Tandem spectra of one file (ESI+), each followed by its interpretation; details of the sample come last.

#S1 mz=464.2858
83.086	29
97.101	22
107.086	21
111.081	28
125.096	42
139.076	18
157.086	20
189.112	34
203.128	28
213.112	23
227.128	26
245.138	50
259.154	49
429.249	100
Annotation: Best ion formula, uncertain: C22H42NO9+. Eluted at 9.7 min.
Assigned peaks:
- 429.249 C22H37O8+ loss of H2O + NH3
- 259.154 C13H23O5+
- 245.138 C12H21O5+
- 227.128 C12H19O4+
- 213.112 C11H17O4+
- 203.128 C10H19O4+
- 189.112 C9H17O4+
- 157.086 C8H13O3+
- 139.076 C8H11O2+
- 125.096 C8H13O+
- 111.081 C7H11O+
- 107.086 C8H11+
- 97.101 C7H13+
- 83.086 C6H11+

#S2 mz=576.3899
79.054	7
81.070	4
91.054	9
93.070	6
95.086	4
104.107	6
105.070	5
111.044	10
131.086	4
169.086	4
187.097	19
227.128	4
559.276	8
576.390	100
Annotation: Best ion formula, uncertain: C33H54NO7+. A better scan would help confirm this. Eluted at 9.9 min.
Assigned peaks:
- 576.390 C33H54NO7+ precursor
- 227.128 C12H19O4+
- 187.097 C9H15O4+
- 169.086 C9H13O3+
- 131.086 C10H11+
- 111.044 C6H7O2+
- 105.070 C8H9+
- 104.107 C5H14NO+
- 95.086 C7H11+
- 93.070 C7H9+
- 91.054 C7H7+
- 81.070 C6H9+
- 79.054 C6H7+

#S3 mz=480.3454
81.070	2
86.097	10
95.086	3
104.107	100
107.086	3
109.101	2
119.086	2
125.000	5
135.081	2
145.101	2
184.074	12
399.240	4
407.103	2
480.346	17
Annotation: Probably LPC O-16:1, C24H50NO6P, as [M+H]+. Eluted at 9.8 min.
Assigned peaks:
- 480.346 C24H51NO6P+ precursor
- 184.074 C5H15NO4P+
- 125.000 C2H6O4P+
- 104.107 C5H14NO+
- 86.097 C5H12N+

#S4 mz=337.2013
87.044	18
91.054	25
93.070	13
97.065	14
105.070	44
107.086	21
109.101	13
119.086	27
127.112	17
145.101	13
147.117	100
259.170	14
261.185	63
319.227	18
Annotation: C19H29O5+; most likely C19H28O5 as [M+H]+. No structure assigned. Eluted at 9.7 min.
Assigned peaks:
- 261.185 C17H25O2+ loss of C2H4O3
- 259.170 C17H23O2+ loss of C2H6O3
- 147.117 C11H15+
- 145.101 C11H13+
- 127.112 C8H15O+
- 119.086 C9H11+
- 109.101 C8H13+
- 107.086 C8H11+
- 105.070 C8H9+
- 97.065 C6H9O+
- 93.070 C7H9+
- 91.054 C7H7+
- 87.044 C4H7O2+

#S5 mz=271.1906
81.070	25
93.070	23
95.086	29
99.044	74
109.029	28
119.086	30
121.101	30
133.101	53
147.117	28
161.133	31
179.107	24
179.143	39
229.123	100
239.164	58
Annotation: C15H27O4+; most likely C15H26O4 as [M+H]+. No structure assigned. Eluted at 9.8 min.
Assigned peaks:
- 239.164 C14H23O3+ loss of CH4O
- 179.143 C12H19O+ loss of C3H8O3
- 161.133 C12H17+
- 147.117 C11H15+
- 133.101 C10H13+
- 121.101 C9H13+
- 119.086 C9H11+
- 109.029 C6H5O2+
- 99.044 C5H7O2+
- 95.086 C7H11+
- 93.070 C7H9+
- 81.070 C6H9+

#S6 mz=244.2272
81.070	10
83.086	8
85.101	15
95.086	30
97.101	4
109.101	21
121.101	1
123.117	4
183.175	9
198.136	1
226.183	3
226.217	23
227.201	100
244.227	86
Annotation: [M+H]+ of C14H29NO2; a weak lead is N-lauroylethanolamine, CCCCCCCCCCCC(=O)NCCO or something close to it. Likely class: Organonitrogen compounds. Eluted at 9.7 min.
Structure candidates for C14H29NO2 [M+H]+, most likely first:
- N-lauroylethanolamine, CCCCCCCCCCCC(=O)NCCO (0.52)
- N-(3-hydroxypropyl)undecanamide, CCCCCCCCCCC(=O)NCCCO (0.11)
- 2-aminoethyl dodecanoate, CCCCCCCCCCCC(=O)OCCN (0.05)
- something else (0.32)
Assigned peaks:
- 244.227 C14H30NO2+ precursor
- 227.201 C14H27O2+ loss of NH3
- 226.217 C14H28NO+ loss of H2O
- 183.175 C12H23O+ loss of C2H7NO
- 123.117 C9H15+
- 109.101 C8H13+
- 95.086 C7H11+
- 85.101 C6H13+
- 83.086 C6H11+
- 81.070 C6H9+

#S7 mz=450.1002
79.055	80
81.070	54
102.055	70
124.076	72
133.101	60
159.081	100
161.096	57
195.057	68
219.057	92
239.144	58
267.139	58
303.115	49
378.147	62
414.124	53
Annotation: Mass differences fit HCl to 414.124. Fragments with one fitting formula: 133.101 C10H13+, 124.076 C7H10NO+, 102.055 C4H8NO2+, 81.070 C6H9+, 79.055 C6H7+. Eluted at 9.6 min.

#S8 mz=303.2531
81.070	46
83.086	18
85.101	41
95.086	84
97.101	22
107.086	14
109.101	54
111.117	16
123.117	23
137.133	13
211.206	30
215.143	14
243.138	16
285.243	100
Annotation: Tentatively the lipid MG 14:0 (C17H34O4, [M+H]+). Eluted at 9.9 min.
Assigned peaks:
- 285.243 C17H33O3+ loss of H2O
- 211.206 C14H27O+ loss of C3H8O3
- 137.133 C10H17+
- 123.117 C9H15+
- 111.117 C8H15+
- 109.101 C8H13+
- 107.086 C8H11+
- 97.101 C7H13+
- 95.086 C7H11+
- 85.101 C6H13+
- 83.086 C6H11+
- 81.070 C6H9+

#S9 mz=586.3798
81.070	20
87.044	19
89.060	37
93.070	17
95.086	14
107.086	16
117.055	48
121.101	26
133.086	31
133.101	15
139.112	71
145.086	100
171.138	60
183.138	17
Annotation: Best ion formula, uncertain: C27H56NO12+. Eluted at 9.6 min.
Assigned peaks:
- 183.138 C11H19O2+
- 171.138 C10H19O2+
- 145.086 C7H13O3+
- 139.112 C9H15O+
- 133.101 C10H13+
- 133.086 C6H13O3+
- 121.101 C9H13+
- 117.055 C5H9O3+
- 107.086 C8H11+
- 95.086 C7H11+
- 93.070 C7H9+
- 89.060 C4H9O2+
- 87.044 C4H7O2+
- 81.070 C6H9+

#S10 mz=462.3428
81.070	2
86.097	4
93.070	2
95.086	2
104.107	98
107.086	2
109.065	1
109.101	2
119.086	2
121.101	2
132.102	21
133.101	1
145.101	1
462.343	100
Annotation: [M+H]+ of C24H47NO7; a weak lead is LDGCC 14:0, CCCCCCCCCCCCCC(=O)OCC(O)COC(OCC[N+](C)(C)C)C(=O)[O-] or something close to it. Eluted at 9.5 min.
Structure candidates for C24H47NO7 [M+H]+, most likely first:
- LDGCC 14:0, CCCCCCCCCCCCCC(=O)OCC(O)COC(OCC[N+](C)(C)C)C(=O)[O-] (0.62)
- something else (0.38)
Assigned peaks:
- 462.343 C24H48NO7+ precursor
- 132.102 C6H14NO2+
- 104.107 C5H14NO+

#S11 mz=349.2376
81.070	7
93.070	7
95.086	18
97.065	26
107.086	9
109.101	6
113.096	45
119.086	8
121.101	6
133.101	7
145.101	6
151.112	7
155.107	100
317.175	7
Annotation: C21H33O4+; most likely C21H32O4 as [M+H]+. No structure assigned. Eluted at 9.8 min.
Assigned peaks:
- 155.107 C9H15O2+
- 151.112 C10H15O+
- 145.101 C11H13+
- 133.101 C10H13+
- 121.101 C9H13+
- 119.086 C9H11+
- 113.096 C7H13O+
- 109.101 C8H13+
- 107.086 C8H11+
- 97.065 C6H9O+
- 95.086 C7H11+
- 93.070 C7H9+
- 81.070 C6H9+

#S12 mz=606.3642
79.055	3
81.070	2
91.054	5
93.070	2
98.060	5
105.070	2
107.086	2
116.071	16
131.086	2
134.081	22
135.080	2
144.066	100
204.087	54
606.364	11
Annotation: Formula candidates: C33H52NO9+, score 0.82. Assuming C33H52NO9+: fragments: 204.087 C8H14NO5+, 91.054 C7H7+. Eluted at 9.8 min.

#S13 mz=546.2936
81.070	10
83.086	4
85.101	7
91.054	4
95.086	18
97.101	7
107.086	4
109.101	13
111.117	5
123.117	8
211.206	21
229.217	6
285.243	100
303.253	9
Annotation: Tentatively the lipid SQMG 14:0 (C23H44O11S, [M+NH4]+). Eluted at 9.8 min.
Assigned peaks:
- 303.253 C17H35O4+
- 285.243 C17H33O3+
- 229.217 C14H29O2+
- 211.206 C14H27O+
- 123.117 C9H15+
- 111.117 C8H15+
- 109.101 C8H13+
- 97.101 C7H13+
- 95.086 C7H11+
- 85.101 C6H13+
- 83.086 C6H11+
- 81.070 C6H9+

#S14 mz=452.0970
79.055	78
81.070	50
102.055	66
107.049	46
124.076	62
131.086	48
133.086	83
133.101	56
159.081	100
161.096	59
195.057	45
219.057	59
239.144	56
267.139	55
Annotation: Fragments with one fitting formula: 133.101 C10H13+, 133.086 C6H13O3+, 131.086 C10H11+, 124.076 C7H10NO+, 107.049 C7H7O+, 102.055 C4H8NO2+, 81.070 C6H9+, 79.055 C6H7+. Possible markers: 133.086 (polyethylene glycol unit). Eluted at 9.6 min.

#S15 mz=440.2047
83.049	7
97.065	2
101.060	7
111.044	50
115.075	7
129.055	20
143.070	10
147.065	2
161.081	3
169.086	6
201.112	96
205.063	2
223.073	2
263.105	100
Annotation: Best ion formula, uncertain: C19H35ClNO8+. Eluted at 9.9 min.
Assigned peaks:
- 263.105 C12H20ClO4+
- 201.112 C10H17O4+
- 169.086 C9H13O3+
- 143.070 C7H11O3+
- 129.055 C6H9O3+
- 115.075 C6H11O2+
- 111.044 C6H7O2+
- 101.060 C5H9O2+
- 83.049 C5H7O+

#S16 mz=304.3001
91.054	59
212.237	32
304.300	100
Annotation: [M]+ of C21H38N: Benzododecinium, CCCCCCCCCCCC[N+](C)(C)Cc1ccccc1, or an isomer much like it. Likely class: Benzene and substituted derivatives. Eluted at 9.7 min.
Structure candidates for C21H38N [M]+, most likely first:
- Benzododecinium, CCCCCCCCCCCC[N+](C)(C)Cc1ccccc1 (0.97)
- something else (0.03)
Assigned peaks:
- 304.300 C21H38N+ precursor
- 212.237 C14H30N+ loss of C7H8
- 91.054 C7H7+

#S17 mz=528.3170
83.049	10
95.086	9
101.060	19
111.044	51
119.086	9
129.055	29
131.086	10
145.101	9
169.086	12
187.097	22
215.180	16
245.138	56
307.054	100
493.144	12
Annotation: Best ion formula, uncertain: C27H46NO9+. Eluted at 9.5 min.
Assigned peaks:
- 245.138 C12H21O5+
- 215.180 C16H23+
- 187.097 C9H15O4+
- 169.086 C9H13O3+
- 145.101 C11H13+
- 131.086 C10H11+
- 129.055 C6H9O3+
- 119.086 C9H11+
- 111.044 C6H7O2+
- 101.060 C5H9O2+
- 95.086 C7H11+
- 83.049 C5H7O+

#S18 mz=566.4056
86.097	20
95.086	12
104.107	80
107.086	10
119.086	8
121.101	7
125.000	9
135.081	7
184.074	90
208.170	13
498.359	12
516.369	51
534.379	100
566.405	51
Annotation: Mass differences fit CH4O to 534.379. Fragments with one fitting formula: 135.081 C9H11O+, 121.101 C9H13+, 119.086 C9H11+, 107.086 C8H11+, 104.107 C5H14NO+, 95.086 C7H11+, 86.097 C5H12N+. Possible markers: 104.107 (choline). Eluted at 9.9 min.

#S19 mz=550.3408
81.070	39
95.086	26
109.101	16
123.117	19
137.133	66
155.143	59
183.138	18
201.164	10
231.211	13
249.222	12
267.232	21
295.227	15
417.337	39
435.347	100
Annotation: C27H52NO8S+; most likely C27H48O8S as [M+NH4]+. No structure assigned. Eluted at 9.9 min.
Assigned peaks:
- 295.227 C18H31O3+
- 267.232 C17H31O2+
- 249.222 C17H29O+
- 231.211 C17H27+
- 201.164 C15H21+
- 183.138 C11H19O2+
- 155.143 C10H19O+
- 137.133 C10H17+
- 123.117 C9H15+
- 109.101 C8H13+
- 95.086 C7H11+
- 81.070 C6H9+

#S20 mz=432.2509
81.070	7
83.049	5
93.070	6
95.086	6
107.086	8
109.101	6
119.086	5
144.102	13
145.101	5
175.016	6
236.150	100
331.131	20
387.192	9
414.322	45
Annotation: Fragments with one fitting formula: 144.102 C7H14NO2+, 119.086 C9H11+, 109.101 C8H13+, 107.086 C8H11+, 95.086 C7H11+, 93.070 C7H9+, 81.070 C6H9+. Eluted at 9.5 min.

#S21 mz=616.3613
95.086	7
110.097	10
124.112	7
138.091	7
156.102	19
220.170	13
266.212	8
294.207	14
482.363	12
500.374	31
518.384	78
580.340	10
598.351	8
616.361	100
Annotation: Formula candidates: C33H55KNO7+, score 0.27. Mass differences fit H2O to 598.351, 2 H2O to 580.340, H3PO4 to 518.384. Fragments with one fitting formula: 156.102 C8H14NO2+, 138.091 C8H12NO+, 124.112 C8H14N+, 110.097 C7H12N+, 95.086 C7H11+. Eluted at 9.9 min.

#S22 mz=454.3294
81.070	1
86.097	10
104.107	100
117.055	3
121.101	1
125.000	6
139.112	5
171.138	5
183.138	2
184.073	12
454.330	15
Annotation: Tentatively the lipid LPC O-14:0 (C22H48NO6P, [M+H]+). Eluted at 9.6 min.
Assigned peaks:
- 454.330 C22H49NO6P+ precursor
- 184.073 C5H15NO4P+
- 171.138 C10H19O2+
- 139.112 C9H15O+
- 125.000 C2H6O4P+
- 104.107 C5H14NO+
- 86.097 C5H12N+

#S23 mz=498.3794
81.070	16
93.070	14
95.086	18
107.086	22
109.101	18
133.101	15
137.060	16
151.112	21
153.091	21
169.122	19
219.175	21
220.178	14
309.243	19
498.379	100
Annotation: Best ion formula, uncertain: C28H52NO6+. Eluted at 9.8 min.
Assigned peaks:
- 498.379 C28H52NO6+ precursor
- 309.243 C19H33O3+
- 219.175 C15H23O+
- 169.122 C10H17O2+
- 153.091 C9H13O2+
- 151.112 C10H15O+
- 137.060 C8H9O2+
- 133.101 C10H13+
- 109.101 C8H13+
- 107.086 C8H11+
- 95.086 C7H11+
- 93.070 C7H9+
- 81.070 C6H9+

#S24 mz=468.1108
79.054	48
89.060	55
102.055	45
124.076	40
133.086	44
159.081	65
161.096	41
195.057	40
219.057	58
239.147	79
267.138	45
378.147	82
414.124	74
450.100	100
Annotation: Mass differences fit H2O to 450.100. Fragments with one fitting formula: 133.086 C6H13O3+, 124.076 C7H10NO+, 102.055 C4H8NO2+, 89.060 C4H9O2+, 79.054 C6H7+. Possible markers: 133.086 (polyethylene glycol unit), 89.060 (polyethylene glycol unit). Eluted at 9.6 min.

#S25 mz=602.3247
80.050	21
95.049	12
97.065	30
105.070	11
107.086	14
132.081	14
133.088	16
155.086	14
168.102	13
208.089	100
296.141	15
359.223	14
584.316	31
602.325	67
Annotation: Formula candidates: C33H49NO7P+, score 0.86. Assuming C33H49NO7P+: fragment formulas: 584.316 C33H47NO6P+, 359.223 C22H31O4+, 296.141 C15H23NO3P+, 168.102 C9H14NO2+, 155.086 C12H11+, 132.081 C9H10N+, 107.086 C8H11+, 105.070 C8H9+, 97.065 C6H9O+, 95.049 C6H7O+, 80.050 C5H6N+. Mass differences fit H2O to 584.316. Eluted at 9.6 min.

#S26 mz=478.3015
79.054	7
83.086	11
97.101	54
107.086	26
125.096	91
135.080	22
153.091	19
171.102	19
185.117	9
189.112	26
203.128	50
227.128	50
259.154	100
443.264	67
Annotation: Best ion formula, uncertain: C23H44NO9+. Eluted at 9.9 min.
Assigned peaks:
- 443.264 C23H39O8+ loss of H2O + NH3
- 259.154 C13H23O5+
- 227.128 C12H19O4+
- 203.128 C10H19O4+
- 189.112 C9H17O4+
- 185.117 C10H17O3+
- 171.102 C9H15O3+
- 153.091 C9H13O2+
- 135.080 C9H11O+
- 125.096 C8H13O+
- 107.086 C8H11+
- 97.101 C7H13+
- 83.086 C6H11+
- 79.054 C6H7+

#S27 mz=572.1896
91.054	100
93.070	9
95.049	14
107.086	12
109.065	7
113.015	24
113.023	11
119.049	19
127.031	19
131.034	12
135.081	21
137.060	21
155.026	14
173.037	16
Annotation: Formula candidates: C25H35NO12P+, score 0.32. Fragments with one fitting formula: 137.060 C8H9O2+, 135.081 C9H11O+, 131.034 C5H7O4+, 113.023 C5H5O3+, 109.065 C7H9O+, 107.086 C8H11+, 95.049 C6H7O+, 93.070 C7H9+, 91.054 C7H7+. Possible markers: 91.054 (benzyl or tropylium). Eluted at 9.9 min.

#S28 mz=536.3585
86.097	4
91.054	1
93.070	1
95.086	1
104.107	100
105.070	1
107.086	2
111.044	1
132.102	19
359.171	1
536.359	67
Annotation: Likely LDGCC 20:5, CCC=CCC=CCC=CCC=CCC=CCCCC(=O)OCC(O)COC(OCC[N+](C)(C)C)C(=O)[O-] or a close isomer (C30H49NO7, [M+H]+). A better scan would help confirm this. Eluted at 9.6 min.
Structure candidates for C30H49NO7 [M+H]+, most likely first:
- LDGCC 20:5, CCC=CCC=CCC=CCC=CCC=CCCCC(=O)OCC(O)COC(OCC[N+](C)(C)C)C(=O)[O-] (0.23)
- something else (0.77)
Assigned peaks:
- 536.359 C30H50NO7+ precursor
- 132.102 C6H14NO2+
- 104.107 C5H14NO+

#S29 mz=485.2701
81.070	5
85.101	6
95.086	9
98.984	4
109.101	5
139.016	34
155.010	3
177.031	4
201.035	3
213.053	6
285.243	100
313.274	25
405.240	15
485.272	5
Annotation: Fragments with one fitting formula: 109.101 C8H13+, 95.086 C7H11+, 85.101 C6H13+, 81.070 C6H9+. Eluted at 9.5 min.

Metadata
Source given for the study: Ocean Environmental Samples
MS platform: Q Exactive
Method: Q Exactive
Project: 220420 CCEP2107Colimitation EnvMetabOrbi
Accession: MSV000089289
